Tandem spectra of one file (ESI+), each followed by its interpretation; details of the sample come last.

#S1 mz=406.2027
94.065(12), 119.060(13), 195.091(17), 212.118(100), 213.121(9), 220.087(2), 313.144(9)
Fragments with one fitting formula: 119.060 C7H7N2+, 94.065 C6H8N+. No formula scored well. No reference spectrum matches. Retention 4.2 min.

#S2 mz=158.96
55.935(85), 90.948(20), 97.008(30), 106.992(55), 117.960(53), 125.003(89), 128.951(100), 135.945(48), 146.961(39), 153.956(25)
Likely inorganic or metal-containing ion. Estimated probability 0.80. Retention 4.2 min.

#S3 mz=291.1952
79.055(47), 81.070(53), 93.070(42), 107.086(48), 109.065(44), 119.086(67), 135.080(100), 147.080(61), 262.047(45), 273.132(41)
Fragments with one fitting formula: 135.080 C9H11O+, 119.086 C9H11+, 109.065 C7H9O+, 107.086 C8H11+, 93.070 C7H9+, 81.070 C6H9+, 79.055 C6H7+. No formula scored well. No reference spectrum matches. Retention 4.2 min.

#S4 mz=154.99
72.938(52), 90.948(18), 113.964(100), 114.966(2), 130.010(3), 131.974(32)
Likely inorganic or metal-containing ion. Estimated probability 0.80. Retention 4.2 min.

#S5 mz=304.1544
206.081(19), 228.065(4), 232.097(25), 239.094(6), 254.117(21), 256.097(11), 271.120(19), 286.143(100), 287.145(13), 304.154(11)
No formula scored well. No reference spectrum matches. Retention 4.2 min.

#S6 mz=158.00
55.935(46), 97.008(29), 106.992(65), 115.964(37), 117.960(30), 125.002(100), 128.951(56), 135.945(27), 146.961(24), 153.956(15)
Likely inorganic or metal-containing ion. Estimated probability 0.80. Retention 4.2 min.

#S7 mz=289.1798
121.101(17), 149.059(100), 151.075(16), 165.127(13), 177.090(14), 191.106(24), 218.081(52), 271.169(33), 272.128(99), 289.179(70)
No formula scored well. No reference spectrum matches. Retention 4.2 min.

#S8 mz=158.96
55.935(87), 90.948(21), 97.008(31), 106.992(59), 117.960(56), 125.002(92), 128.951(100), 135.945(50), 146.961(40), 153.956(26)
Likely inorganic or metal-containing ion. Estimated probability 0.80. Retention 4.3 min.

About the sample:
Species: Euphorbiaceae
MS platform: Q-Exactive Plus
Study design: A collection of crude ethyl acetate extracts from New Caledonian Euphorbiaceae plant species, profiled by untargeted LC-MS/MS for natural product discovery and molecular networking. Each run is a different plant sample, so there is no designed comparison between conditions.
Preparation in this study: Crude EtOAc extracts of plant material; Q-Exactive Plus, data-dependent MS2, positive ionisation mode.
Setting: New Caledonia
Method: Q-Exactive Plus, ddMS2, positive mode
Material: plant crude extract
Extract: ethyl acetate
Title: New Caledonian Euphorbiaceae part1
